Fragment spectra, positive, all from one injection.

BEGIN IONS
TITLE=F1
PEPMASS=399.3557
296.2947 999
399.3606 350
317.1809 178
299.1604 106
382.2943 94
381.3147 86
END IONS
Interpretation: Likely pendecamaine, CCCCCCCCCCCCCCCC(=O)NCCC[N+](C)(C)CC(=O)[O-] or a close isomer (C23H46N2O3, [M+H]+). Class: Carboxylic acids and derivatives. Estimated probability 0.79. It comes off at 1.7 min.
Structure candidates for C23H46N2O3 [M+H]+, most likely first: pendecamaine, CCCCCCCCCCCCCCCC(=O)NCCC[N+](C)(C)CC(=O)[O-] (0.79); other (0.21)
Peaks: 296.2947 = C19H38NO+; 399.3606 = precursor

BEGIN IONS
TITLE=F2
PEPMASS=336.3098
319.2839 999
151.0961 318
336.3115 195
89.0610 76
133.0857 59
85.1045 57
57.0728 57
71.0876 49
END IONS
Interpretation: Tentatively Triethylene Glycol Monododecyl Ether, CCCCCCCCCCCCOCCOCCOCCO or a related isomer (C18H38O4, [M+NH4]+). Class: Organooxygen compounds. Estimated probability 0.66. It comes off at 1.7 min.
Structure candidates for C18H38O4 [M+NH4]+, most likely first: Triethylene Glycol Monododecyl Ether, CCCCCCCCCCCCOCCOCCOCCO (0.66); 2-[2-[2-(10-methylundecoxy)ethoxy]ethoxy]ethanol, CC(C)CCCCCCCCCOCCOCCOCCO (0.07); 2-[2-[2-(3-methylundecoxy)ethoxy]ethoxy]ethanol, CCCCCCCCC(C)CCOCCOCCOCCO (0.04); 2-[2-[2-(9-methylundecoxy)ethoxy]ethoxy]ethanol, CCC(C)CCCCCCCCOCCOCCOCCO (0.04); other (0.19)
Peaks: 151.0961 = C6H15O4+; 319.2839 = C18H39O4+; 336.3115 = precursor

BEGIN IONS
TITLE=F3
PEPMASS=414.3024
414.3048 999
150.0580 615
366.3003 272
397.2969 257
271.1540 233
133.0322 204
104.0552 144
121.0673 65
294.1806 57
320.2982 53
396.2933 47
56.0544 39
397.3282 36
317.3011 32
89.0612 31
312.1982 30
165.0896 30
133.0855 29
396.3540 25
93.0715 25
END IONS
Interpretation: Tentatively the lipid FA 18:1 amide of methionine (C23H43NO3S, [M+H]+). Estimated probability 0.60. It comes off at 1.7 min.
Peaks: 133.0322 = C5H9O2S+; 150.0580 = C5H12NO2S+; 312.1982 = C17H30NO2S+; 366.3003 = C22H40NO3+; 396.2933 = C23H42NO2S+; 414.3048 = precursor

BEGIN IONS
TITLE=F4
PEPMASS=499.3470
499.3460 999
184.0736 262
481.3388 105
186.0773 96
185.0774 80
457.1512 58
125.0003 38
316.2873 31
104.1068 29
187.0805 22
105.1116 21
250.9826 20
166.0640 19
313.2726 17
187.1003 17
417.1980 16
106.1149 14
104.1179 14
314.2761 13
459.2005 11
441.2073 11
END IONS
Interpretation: Mass differences fit H2O to 481.3388. By mass alone: 104.1179 C4H14N3+, 104.1068 C5H14NO+. No confident formula. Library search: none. It comes off at 1.7 min.

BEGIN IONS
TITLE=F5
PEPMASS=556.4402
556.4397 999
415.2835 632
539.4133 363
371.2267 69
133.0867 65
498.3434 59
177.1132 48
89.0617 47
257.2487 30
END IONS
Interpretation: The ion is C28H62NO9+. It comes off at 1.8 min.

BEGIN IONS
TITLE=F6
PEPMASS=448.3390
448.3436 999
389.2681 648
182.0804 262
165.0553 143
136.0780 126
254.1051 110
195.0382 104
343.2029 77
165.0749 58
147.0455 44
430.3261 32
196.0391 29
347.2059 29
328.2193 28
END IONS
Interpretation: Mass differences fit C3H9N to 389.2681. Candidate ion formulas, none certain: C27H46NO4+ (score 0.64, explains 42%). Top candidate: [M+H]+ of C27H45NO4. If C27H46NO4+: fragment formulas: 389.2681 C24H37O4+, 182.0804 C9H12NO3+, 165.0553 C9H9O3+. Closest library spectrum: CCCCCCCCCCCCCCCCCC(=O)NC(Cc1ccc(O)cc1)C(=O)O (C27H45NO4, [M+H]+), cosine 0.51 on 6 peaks; too weak to name it. It comes off at 1.8 min.

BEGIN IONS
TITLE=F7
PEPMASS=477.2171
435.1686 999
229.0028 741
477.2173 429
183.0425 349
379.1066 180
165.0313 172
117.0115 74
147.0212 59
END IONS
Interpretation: Ion formula probably C22H39O7P2+. Class: Benzene and substituted derivatives. Estimated probability 0.74. It comes off at 1.8 min.
Peaks: 147.0212 = C5H8O3P+; 165.0313 = C5H10O4P+; 229.0028 = C5H11O6P2+; 379.1066 = C15H25O7P2+; 435.1686 = C19H33O7P2+; 477.2173 = precursor

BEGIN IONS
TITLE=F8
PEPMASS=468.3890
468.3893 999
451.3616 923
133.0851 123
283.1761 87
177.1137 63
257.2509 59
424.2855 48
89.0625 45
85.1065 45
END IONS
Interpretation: Ion C24H54NO7+, likely [M+NH4]+ of C24H50O7; structure open. Class: Organooxygen compounds. This scan alone may not settle the call. Estimated probability 0.91. It comes off at 1.9 min.
Structure candidates for C24H50O7 [M+NH4]+, most likely first: Hexaethylene glycol monododecyl ether, CCCCCCCCCCCCOCCOCCOCCOCCOCCOCCO (0.47); other (0.53)
Peaks: 283.1761 = C12H27O7+; 451.3616 = C24H51O7+; 468.3893 = precursor

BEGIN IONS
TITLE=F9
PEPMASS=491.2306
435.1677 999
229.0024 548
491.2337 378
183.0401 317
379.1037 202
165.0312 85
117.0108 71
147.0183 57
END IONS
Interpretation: Ion formula probably C23H41O7P2+. It comes off at 1.9 min.

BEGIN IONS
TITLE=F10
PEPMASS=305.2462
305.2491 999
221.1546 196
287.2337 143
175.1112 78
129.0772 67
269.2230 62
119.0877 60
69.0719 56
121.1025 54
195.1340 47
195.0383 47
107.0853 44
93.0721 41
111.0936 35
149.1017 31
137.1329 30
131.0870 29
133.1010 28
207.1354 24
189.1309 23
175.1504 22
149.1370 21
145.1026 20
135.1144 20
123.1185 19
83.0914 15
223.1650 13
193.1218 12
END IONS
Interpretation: The ion is C20H33O2+. It comes off at 1.9 min.

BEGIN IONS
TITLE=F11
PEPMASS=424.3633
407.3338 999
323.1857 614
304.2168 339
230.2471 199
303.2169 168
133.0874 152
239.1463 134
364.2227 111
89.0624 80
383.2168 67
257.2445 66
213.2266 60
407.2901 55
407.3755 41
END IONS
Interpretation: The ion is C22H50NO6+. This scan alone may not settle the call. It comes off at 1.9 min.

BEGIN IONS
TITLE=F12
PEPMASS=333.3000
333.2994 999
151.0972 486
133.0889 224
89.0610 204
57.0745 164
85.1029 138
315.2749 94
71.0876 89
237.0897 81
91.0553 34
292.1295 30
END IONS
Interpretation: The ion is C19H41O4+. This scan alone may not settle the call. It comes off at 2.0 min.

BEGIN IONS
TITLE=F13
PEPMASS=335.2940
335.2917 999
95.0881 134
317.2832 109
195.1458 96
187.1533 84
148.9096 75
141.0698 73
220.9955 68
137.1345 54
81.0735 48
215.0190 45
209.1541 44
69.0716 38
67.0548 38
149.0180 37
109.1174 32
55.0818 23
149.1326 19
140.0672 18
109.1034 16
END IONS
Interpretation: Mass differences fit H2O to 317.2832. By mass alone: 149.1326 C11H17+, 67.0548 C5H7+. No confident formula. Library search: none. It comes off at 2.0 min.

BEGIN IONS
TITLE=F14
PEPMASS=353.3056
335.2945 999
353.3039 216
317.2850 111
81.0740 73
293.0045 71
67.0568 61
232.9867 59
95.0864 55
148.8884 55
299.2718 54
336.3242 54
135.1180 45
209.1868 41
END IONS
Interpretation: Mass differences fit 2 H2O to 317.2850. Candidate ion formulas, none certain: C22H41O3+ (score 0.92, explains 34%). If C22H41O3+: assigned ions: 335.2945 C22H39O2+, 317.2850 C22H37O+, 135.1180 C10H15+, 95.0864 C7H11+. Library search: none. It comes off at 2.0 min.

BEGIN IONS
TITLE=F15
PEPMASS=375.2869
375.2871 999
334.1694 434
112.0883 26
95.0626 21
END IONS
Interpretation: Ion formula probably C22H40NaO3+. Another ion of the same compound would help confirm this. It comes off at 2.0 min.

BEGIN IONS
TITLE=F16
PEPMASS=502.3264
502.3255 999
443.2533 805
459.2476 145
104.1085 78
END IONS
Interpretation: Probably LPC O-16:1, C24H50NO6P, as [M+Na]+. Estimated probability 0.83. It comes off at 2.0 min.
Peaks: 443.2533 = C21H41NaO6P+; 502.3255 = precursor

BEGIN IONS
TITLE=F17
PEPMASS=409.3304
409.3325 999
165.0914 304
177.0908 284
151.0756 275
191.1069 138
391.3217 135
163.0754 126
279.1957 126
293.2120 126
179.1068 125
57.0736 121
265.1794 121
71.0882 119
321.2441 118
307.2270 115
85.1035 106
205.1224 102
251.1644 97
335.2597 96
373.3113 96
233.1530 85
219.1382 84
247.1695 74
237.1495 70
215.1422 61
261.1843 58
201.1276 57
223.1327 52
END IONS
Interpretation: Ion formula probably C25H45O4+. This scan alone may not settle the call. Estimated probability 0.78. It comes off at 2.0 min.
Peaks: 151.0756 = C9H11O2+; 163.0754 = C10H11O2+; 165.0914 = C10H13O2+; 177.0908 = C11H13O2+; 179.1068 = C11H15O2+; 191.1069 = C12H15O2+; 201.1276 = C14H17O+; 205.1224 = C13H17O2+; 215.1422 = C15H19O+; 219.1382 = C14H19O2+; 223.1327 = C13H19O3+; 237.1495 = C14H21O3+; 251.1644 = C15H23O3+; 265.1794 = C16H25O3+; 279.1957 = C17H27O3+; 293.2120 = C18H29O3+; 307.2270 = C19H31O3+; 321.2441 = C20H33O3+; 335.2597 = C21H35O3+; 373.3113 = C25H41O2+; 391.3217 = C25H43O3+; 409.3325 = precursor

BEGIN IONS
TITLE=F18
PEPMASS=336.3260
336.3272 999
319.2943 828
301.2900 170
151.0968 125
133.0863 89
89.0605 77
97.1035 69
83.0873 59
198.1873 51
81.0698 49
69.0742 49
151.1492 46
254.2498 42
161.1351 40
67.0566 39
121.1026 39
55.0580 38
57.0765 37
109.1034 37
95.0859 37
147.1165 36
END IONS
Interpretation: Ion formula probably C22H42NO+. It comes off at 2.0 min.

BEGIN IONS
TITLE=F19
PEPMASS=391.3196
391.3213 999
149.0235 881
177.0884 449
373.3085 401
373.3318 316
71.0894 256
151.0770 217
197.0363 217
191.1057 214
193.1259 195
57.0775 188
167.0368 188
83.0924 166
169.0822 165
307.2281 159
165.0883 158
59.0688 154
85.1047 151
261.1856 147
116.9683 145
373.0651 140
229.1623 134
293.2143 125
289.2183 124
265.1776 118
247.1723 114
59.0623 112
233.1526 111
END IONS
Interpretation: Ion formula probably C25H43O3+. It comes off at 2.0 min.

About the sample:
Source given for the study: Homo sapiens/Rattus norvegicus
Study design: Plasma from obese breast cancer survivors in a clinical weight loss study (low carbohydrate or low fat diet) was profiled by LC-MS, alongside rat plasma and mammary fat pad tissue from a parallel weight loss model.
Sample metadata: method: QTOF positive mode
Dataset: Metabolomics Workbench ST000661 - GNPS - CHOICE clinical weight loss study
